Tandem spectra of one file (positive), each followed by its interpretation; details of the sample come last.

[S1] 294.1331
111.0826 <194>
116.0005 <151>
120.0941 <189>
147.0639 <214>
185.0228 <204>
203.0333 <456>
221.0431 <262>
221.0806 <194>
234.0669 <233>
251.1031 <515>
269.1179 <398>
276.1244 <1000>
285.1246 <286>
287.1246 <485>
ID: Ion formula probably C15H20NO5+. A better scan would help confirm this. Much of the strong signal is not assigned to this ion. Retention time: 1.9 min.

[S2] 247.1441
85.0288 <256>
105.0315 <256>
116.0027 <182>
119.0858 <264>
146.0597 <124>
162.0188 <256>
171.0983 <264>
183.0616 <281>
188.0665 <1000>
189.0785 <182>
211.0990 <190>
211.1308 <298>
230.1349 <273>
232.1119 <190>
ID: Ion formula probably C14H19N2O2+. A better scan would help confirm this. Much of the strong signal is not assigned to this ion. Retention time: 1.9 min.

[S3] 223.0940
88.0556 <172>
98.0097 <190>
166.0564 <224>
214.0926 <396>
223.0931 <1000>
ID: Composition C10H16NaO4+; not identified further. A better scan would help confirm this. Retention time: 1.9 min.

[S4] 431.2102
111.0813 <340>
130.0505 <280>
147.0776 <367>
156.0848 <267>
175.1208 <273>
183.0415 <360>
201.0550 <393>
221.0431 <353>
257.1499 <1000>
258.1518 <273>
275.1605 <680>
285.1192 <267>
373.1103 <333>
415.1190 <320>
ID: Formula candidates: C22H31N4O3S+ 0.09. Retention time: 1.9 min.

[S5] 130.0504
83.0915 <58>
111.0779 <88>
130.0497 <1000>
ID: Composition C5H8NO3+; not identified further. May be an in-source fragment. Retention time: 2.0 min.

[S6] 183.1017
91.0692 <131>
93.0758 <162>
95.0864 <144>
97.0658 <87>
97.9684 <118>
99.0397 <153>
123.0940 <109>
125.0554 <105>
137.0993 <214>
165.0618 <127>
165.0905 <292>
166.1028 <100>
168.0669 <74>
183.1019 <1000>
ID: Ion C10H15O3+, likely [M+H]+ of C10H14O3; structure open. Retention time: 2.0 min.

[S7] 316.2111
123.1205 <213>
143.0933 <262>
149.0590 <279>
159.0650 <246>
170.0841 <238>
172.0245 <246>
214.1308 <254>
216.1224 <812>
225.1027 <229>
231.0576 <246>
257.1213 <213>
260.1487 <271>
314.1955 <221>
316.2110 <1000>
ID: Ion C16H30NO5+, likely [M+H]+ of C16H29NO5; structure open. Retention time: 2.0 min.

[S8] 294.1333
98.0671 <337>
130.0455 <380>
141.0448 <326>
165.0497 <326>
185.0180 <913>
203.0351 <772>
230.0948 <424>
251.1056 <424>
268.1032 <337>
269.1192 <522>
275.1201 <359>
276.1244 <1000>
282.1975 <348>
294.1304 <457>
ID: Ion formula probably C15H20NO5+. A better scan would help confirm this. Much of the strong signal is not assigned to this ion. Retention time: 2.0 min.

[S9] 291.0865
123.0426 <295> C7H7O2+
139.0394 <1000> C7H7O3+
140.0412 <182>
147.0437 <167> C9H7O2+
165.0541 <345> C9H9O3+
169.0527 <155>
170.0505 <148>
179.0773 <163>
181.0762 <167>
187.1042 <125>
207.0697 <322>
251.1024 <125>
276.1094 <117>
291.0842 <625> precursor
ID: [M+H]+ of C15H14O6; a weak lead is epicatechin, Oc1cc(O)c2c(c1)OC(c1ccc(O)c(O)c1)C(O)C2 or something close to it. Class: Flavonoids. Retention time: 2.0 min.
Candidates for C15H14O6 [M+H]+, with the chance of each: epicatechin, Oc1cc(O)c2c(c1)OC(c1ccc(O)c(O)c1)C(O)C2, p=0.34 | 3`,4,4`,5,7-Pentahydroxyflavan, Oc1cc(O)c2c(c1)OC(c1ccc(O)c(O)c1)CC2O, p=0.07 | O=C1C=CC(C2Oc3cc(O)cc(O)c3CC2O)CC1=O, p=0.05 | 2-(2,3-dihydroxyphenyl)-3,4-dihydro-2H-chromene-3,5,7-triol, Oc1cc(O)c2c(c1)OC(c1cccc(O)c1O)C(O)C2, p=0.05 | 2-(3,4-dihydroxyphenyl)-3,4-dihydro-2H-chromene-3,6,7-triol, Oc1ccc(C2Oc3cc(O)c(O)cc3CC2O)cc1O, p=0.04 | not listed, p=0.45

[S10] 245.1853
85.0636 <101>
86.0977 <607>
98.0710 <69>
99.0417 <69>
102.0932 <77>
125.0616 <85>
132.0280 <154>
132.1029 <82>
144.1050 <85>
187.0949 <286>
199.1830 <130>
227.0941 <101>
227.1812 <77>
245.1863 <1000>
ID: Ion C12H25N2O3+, likely [M+H]+ of C12H24N2O3; structure open. Retention time: 2.1 min.

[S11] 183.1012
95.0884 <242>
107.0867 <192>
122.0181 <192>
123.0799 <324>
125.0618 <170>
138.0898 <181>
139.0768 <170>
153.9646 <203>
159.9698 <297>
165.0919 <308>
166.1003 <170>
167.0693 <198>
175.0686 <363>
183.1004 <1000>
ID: Ion formula probably C10H15O3+. Retention time: 2.1 min.

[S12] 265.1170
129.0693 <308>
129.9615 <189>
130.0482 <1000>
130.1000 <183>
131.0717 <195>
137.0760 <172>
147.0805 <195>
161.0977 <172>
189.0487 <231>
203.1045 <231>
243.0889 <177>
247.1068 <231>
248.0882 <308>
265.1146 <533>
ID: Mass differences fit H2O to 247.1068. Retention time: 2.1 min.

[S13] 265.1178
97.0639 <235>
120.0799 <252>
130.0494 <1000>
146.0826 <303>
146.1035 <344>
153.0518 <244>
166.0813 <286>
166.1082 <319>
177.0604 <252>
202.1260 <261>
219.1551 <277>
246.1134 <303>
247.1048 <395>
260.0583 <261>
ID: Composition C13H17N2O4+; not identified further. A better scan would help confirm this. Retention time: 2.1 min.

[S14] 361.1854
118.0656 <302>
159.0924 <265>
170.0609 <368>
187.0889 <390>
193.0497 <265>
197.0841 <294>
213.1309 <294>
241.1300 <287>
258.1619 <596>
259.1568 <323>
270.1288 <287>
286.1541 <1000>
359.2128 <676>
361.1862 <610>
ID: Mass differences fit C2H5NO2 to 286.1541. Retention time: 2.2 min.

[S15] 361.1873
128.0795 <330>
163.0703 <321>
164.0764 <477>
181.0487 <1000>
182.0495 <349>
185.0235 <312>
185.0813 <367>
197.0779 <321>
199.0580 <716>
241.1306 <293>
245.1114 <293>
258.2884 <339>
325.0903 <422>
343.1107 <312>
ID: No confident match or formula. Retention time: 2.2 min.

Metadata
Species: Homo sapiens
Mass spectrometer: maXis
Study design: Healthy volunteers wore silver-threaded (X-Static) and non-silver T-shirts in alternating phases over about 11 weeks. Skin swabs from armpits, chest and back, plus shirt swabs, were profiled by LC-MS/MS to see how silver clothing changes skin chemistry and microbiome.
Time: Week 9
Material: skin swab, armpit
Clinical group: healthy
Method: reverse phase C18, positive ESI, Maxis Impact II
Project: Lululemon clothes study
